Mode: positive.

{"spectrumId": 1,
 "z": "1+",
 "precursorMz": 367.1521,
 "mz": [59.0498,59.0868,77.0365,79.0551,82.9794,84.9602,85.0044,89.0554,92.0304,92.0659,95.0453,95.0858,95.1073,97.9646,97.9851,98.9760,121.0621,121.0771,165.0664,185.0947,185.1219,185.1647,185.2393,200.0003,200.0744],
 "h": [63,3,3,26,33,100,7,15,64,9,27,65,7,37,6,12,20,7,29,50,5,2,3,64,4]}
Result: Best ion formula, uncertain: C20H24NaO5+. This scan alone may not settle the call. Some main peaks are unassigned, so the spectrum may be mixed. Elutes at 155 s.

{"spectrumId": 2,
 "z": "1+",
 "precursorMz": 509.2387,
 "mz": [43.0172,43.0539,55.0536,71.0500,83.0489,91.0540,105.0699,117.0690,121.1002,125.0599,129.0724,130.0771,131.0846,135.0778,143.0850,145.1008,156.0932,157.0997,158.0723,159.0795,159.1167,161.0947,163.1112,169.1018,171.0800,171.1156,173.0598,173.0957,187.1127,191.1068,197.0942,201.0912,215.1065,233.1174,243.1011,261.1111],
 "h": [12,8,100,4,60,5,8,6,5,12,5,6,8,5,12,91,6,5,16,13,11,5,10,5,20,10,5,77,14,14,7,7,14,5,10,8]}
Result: Fragments: 191.1068 C12H15O2+, 173.0957 C12H13O+, 171.0800 C12H11O+, 145.1008 C11H13+, 83.0489 C5H7O+, 55.0536 C4H7+. [M+H]+ of C26H36O10; best candidate, uncertain: Nortrilobolide, CC=C(C)C(=O)OC1CC2C(=C1C)C1OC(=O)C(C)(O)C1(O)C(OC(=O)CCC)CC2(C)OC(C)=O. Confidence 0.61. Elutes at 155 s.
Ranked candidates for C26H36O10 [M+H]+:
Nortrilobolide, CC=C(C)C(=O)OC1CC2C(=C1C)C1OC(=O)C(C)(O)C1(O)C(OC(=O)CCC)CC2(C)OC(C)=O 61%
none of these 39%

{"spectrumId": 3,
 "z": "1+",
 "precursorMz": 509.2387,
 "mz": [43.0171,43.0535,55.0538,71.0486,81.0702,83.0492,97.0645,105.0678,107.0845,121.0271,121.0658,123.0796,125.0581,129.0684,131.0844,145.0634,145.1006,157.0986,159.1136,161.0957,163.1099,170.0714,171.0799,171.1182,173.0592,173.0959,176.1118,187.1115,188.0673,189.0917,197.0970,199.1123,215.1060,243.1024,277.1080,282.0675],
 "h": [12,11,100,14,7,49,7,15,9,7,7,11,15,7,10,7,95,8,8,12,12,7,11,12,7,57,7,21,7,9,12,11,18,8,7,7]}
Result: [M+H]+ of C26H36O10; best candidate, uncertain: Nortrilobolide, CC=C(C)C(=O)OC1CC2C(=C1C)C1OC(=O)C(C)(O)C1(O)C(OC(=O)CCC)CC2(C)OC(C)=O. Confidence 0.59. Elutes at 157 s.
Ranked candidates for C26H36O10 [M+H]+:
Nortrilobolide, CC=C(C)C(=O)OC1CC2C(=C1C)C1OC(=O)C(C)(O)C1(O)C(OC(=O)CCC)CC2(C)OC(C)=O 59%
none of these 41%

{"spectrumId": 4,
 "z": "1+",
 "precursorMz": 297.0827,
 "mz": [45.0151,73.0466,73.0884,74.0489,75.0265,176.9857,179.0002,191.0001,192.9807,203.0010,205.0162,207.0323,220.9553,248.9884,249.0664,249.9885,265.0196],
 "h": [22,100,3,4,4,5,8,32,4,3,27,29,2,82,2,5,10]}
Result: Likely siloxane background ion. Confidence 0.95. Elutes at 159 s.

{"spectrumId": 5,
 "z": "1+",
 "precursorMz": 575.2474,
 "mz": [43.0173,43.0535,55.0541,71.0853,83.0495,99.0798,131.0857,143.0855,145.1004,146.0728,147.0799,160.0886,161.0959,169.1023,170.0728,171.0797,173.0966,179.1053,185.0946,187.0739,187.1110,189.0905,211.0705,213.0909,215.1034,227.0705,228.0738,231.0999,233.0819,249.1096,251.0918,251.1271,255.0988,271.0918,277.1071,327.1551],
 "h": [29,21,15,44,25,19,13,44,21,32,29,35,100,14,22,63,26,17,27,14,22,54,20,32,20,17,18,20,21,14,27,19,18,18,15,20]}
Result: Main product ions: 213.0909 C14H13O2+, 189.0905 C12H13O2+, 171.0797 C12H11O+, 161.0959 C11H13O+, 143.0855 C11H11+, 71.0853 C5H11+. Best ion formula, uncertain: C30H39O11+. Confidence 0.57. Elutes at 168 s.

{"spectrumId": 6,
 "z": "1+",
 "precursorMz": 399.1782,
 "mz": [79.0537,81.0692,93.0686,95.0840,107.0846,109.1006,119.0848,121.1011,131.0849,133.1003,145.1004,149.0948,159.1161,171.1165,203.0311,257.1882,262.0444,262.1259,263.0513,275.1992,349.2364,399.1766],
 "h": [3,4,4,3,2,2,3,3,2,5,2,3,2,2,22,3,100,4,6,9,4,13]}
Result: Likely formula C21H28O6 ([M+Na]+, ion C21H28NaO6+). Confidence 0.77. Elutes at 169 s.

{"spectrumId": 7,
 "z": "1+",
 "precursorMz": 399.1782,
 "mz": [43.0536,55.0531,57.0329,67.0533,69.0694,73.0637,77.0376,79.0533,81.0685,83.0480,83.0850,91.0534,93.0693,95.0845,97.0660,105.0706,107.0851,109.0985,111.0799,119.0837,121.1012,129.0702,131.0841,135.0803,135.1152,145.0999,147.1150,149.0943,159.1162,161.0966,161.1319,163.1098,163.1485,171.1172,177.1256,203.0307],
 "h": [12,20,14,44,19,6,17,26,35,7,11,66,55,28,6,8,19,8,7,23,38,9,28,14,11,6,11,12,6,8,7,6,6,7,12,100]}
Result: Best ion formula, uncertain: C23H27O6+. Confidence 0.66. Elutes at 169 s.

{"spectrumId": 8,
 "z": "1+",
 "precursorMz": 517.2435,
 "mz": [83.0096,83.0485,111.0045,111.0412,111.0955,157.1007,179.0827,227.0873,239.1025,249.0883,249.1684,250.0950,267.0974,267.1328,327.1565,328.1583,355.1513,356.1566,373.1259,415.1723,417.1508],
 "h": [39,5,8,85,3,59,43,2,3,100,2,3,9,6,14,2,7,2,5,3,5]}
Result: Best ion formula, uncertain: C28H37O9+. This scan alone may not settle the call. Some main peaks are unassigned, so the spectrum may be mixed. Elutes at 170 s.

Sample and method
Sample origin: Thapsia garganica
Preparation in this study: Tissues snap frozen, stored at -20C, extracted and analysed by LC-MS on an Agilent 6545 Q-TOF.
Study: Thapsia Chemical Defense
